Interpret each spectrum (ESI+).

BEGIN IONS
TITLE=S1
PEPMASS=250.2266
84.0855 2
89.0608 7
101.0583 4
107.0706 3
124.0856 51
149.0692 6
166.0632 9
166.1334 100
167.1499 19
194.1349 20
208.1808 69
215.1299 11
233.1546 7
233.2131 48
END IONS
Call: Losses from the precursor: C3H6 to 208.1808. tR 1.0 min.

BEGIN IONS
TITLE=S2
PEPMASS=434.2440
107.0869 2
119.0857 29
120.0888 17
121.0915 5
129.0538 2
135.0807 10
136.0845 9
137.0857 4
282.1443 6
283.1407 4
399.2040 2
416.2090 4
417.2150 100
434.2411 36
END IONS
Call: Ion formula probably C26H32N3O3+. A better scan would help confirm this. tR 0.6 min.

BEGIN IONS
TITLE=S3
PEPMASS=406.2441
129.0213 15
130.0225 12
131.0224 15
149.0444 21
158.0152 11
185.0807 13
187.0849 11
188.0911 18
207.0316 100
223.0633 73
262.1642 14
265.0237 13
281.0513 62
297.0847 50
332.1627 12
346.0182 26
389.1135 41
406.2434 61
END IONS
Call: Reads as siloxane background ion. tR 1.4 min.

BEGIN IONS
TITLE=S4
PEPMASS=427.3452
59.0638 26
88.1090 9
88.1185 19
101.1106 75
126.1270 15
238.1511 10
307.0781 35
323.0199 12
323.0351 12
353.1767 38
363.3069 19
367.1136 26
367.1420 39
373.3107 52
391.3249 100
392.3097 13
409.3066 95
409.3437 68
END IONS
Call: Losses from the precursor: H2O + NH3 to 392.3097, 2 H2O to 391.3249. Low-mass fragments fit 126.1270 C8H16N+. tR 0.9 min.

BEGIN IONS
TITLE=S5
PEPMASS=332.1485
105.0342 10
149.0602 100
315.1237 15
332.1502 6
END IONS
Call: Losses from the precursor: NH3 to 315.1237. Likely Diethylene glycol dibenzoate, O=C(OCCOCCOC(=O)c1ccccc1)c1ccccc1 (C18H18O5, [M+NH4]+). Class: Benzene and substituted derivatives. tR 0.7 min.
Structure candidates for C18H18O5 [M+NH4]+, most likely first: 0.87 Diethylene glycol dibenzoate, O=C(OCCOCCOC(=O)c1ccccc1)c1ccccc1; 0.13 something else

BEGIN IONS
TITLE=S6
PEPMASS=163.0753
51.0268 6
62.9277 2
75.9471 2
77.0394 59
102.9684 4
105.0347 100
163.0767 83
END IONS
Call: Ion formula probably C10H11O2+. The call may need more than this one scan. tR 0.9 min.

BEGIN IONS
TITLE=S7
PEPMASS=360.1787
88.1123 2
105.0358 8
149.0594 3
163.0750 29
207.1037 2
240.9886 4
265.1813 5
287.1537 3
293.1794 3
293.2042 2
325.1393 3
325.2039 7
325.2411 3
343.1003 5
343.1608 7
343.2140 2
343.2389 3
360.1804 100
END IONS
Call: Ion formula probably C20H26NO5+. A better scan would help confirm this. tR 0.7 min.

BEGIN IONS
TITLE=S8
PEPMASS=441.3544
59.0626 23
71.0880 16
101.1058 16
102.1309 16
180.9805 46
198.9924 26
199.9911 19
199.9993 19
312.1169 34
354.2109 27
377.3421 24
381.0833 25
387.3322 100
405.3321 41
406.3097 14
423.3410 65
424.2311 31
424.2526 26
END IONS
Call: Not annotated. tR 0.8 min.

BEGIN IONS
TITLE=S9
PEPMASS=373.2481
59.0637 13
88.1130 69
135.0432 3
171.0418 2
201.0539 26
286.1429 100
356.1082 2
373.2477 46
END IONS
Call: Low-mass fragments fit 88.1130 C5H14N+. Ranked ion formulas (unconfirmed): C22H33N2O3+ (71% of fragment height). If right, neutral C22H32N2O3, [M+H]+. tR 0.6 min.

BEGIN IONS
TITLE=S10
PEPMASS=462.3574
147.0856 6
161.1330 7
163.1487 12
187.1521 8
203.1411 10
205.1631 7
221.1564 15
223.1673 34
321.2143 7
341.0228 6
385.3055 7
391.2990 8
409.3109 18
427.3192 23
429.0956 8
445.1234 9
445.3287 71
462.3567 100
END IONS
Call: Ion formula probably C28H48NO4+. A better scan would help confirm this. tR 1.2 min.

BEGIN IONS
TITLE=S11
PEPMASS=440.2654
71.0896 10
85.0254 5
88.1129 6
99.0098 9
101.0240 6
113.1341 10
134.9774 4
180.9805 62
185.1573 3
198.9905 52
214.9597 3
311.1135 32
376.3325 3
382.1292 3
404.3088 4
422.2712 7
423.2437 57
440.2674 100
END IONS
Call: Low-mass fragments fit 101.0240 C4H5O3+, 88.1129 C5H14N+. tR 0.9 min.

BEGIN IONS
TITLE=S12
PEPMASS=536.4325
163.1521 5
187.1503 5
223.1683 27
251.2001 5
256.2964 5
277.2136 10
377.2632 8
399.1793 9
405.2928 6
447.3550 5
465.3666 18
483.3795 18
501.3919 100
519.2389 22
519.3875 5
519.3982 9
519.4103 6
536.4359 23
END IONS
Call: Ranked ion formulas (unconfirmed): C32H58NO5+ (33% of fragment height). tR 1.0 min.

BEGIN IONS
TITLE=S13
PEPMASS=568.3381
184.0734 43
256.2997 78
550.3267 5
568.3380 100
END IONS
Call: Main product ions: 550.3267 C30H49NO6P+, 256.2997 C17H38N+, 184.0734 C5H15NO4P+. Probably LPC 22:6, C30H50NO7P, as [M+H]+. tR 1.1 min.

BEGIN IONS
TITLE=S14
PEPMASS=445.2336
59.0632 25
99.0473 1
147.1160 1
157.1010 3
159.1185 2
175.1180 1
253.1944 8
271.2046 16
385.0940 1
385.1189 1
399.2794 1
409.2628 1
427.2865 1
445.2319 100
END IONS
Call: Ion formula C24H33N2O6+; adduct and structure open. This ion alone may not settle the call. tR 0.6 min.

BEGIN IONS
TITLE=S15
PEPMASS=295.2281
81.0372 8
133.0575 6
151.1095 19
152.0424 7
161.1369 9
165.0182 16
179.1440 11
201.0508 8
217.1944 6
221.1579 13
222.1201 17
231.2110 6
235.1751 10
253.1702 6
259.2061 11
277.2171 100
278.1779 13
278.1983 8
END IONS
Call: Losses from the precursor: H2O to 277.2171. Ranked ion formulas (unconfirmed): C18H31O3+ (31% of fragment height). If right, neutral C18H30O3, [M+H]+. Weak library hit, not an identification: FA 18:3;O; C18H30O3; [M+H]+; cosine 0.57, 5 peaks. tR 0.8 min.

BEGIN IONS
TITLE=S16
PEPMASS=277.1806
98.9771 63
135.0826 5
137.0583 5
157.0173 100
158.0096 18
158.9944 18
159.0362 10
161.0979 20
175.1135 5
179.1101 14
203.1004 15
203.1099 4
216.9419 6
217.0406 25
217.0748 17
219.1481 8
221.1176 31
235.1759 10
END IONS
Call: Reads as calcium adduct ion (CaC11H29N2O3+). tR 0.9 min.

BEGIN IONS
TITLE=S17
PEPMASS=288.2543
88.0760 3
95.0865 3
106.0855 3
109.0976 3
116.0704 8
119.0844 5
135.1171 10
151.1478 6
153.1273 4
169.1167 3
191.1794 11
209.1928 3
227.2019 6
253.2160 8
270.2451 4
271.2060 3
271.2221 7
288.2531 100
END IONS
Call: Losses from the precursor: H2O to 270.2451. Fragment formulas: 253.2160 C16H29O2+, 227.2019 C14H27O2+, 191.1794 C14H23+, 151.1478 C11H19+, 135.1171 C10H15+, 116.0704 C5H10NO2+. Ion formula probably C16H34NO3+. tR 0.9 min.

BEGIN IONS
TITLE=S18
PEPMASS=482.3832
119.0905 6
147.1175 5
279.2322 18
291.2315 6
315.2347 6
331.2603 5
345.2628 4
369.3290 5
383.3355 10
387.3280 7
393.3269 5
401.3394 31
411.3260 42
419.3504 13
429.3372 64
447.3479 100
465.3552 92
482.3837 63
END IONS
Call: Losses from the precursor: H2O + NH3 to 447.3479. Ion C28H52NO5+, likely [M+NH4]+ of C28H48O5; structure open. tR 0.9 min.

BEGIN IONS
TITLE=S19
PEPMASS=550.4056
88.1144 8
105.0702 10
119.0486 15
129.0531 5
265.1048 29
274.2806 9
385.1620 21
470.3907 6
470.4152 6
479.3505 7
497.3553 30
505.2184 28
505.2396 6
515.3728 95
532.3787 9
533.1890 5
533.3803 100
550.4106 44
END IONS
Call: Losses from the precursor: NH3 to 533.3803. Low-mass fragments fit 105.0702 C8H9+. Ranked ion formulas (unconfirmed): C27H56N3O8+ (51% of fragment height). tR 0.9 min.

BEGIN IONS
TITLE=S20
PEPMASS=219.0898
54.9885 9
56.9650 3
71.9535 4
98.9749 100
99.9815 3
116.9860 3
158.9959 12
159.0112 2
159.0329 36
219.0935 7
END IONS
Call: Reads as metal adduct ion. tR 0.9 min.

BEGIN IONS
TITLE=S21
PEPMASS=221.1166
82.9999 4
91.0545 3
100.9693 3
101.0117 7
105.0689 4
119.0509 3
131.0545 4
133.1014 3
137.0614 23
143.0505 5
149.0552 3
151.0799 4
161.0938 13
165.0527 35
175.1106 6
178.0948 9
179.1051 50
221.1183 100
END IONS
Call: Losses from the precursor: CH2O2 to 175.1106. Ion formula C13H17O3+; adduct and structure open. A better scan would help confirm this. tR 0.9 min.

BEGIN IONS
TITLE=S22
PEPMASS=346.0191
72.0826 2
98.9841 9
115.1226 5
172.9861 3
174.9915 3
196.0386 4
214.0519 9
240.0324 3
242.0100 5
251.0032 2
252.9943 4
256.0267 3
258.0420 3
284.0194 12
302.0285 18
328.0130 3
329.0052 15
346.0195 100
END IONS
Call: Reads as metal adduct ion. tR 0.8 min.

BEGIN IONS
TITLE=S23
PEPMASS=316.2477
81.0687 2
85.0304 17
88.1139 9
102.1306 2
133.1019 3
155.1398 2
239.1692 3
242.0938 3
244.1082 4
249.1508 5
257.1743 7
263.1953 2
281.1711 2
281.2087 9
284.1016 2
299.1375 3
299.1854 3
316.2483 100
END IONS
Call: Losses from the precursor: C3H9N to 257.1743. Ion formula C17H34NO4+; adduct and structure open. A better scan would help confirm this. tR 0.5 min.

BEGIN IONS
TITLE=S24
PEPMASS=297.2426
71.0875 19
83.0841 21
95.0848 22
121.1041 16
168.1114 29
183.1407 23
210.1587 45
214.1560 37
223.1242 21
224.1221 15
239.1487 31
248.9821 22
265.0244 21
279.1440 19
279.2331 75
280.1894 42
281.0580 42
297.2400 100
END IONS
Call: Losses from the precursor: H2O to 279.2331. tR 0.9 min.

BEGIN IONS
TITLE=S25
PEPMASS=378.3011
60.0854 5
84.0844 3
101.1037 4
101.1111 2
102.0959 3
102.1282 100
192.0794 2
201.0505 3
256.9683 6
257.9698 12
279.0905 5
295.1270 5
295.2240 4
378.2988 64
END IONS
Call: Low-mass fragments fit 102.1282 C6H16N+. Ranked ion formulas (unconfirmed): C23H40NO3+ (27% of fragment height). tR 0.9 min.

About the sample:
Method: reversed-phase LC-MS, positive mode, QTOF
Run type: pooled QC
Data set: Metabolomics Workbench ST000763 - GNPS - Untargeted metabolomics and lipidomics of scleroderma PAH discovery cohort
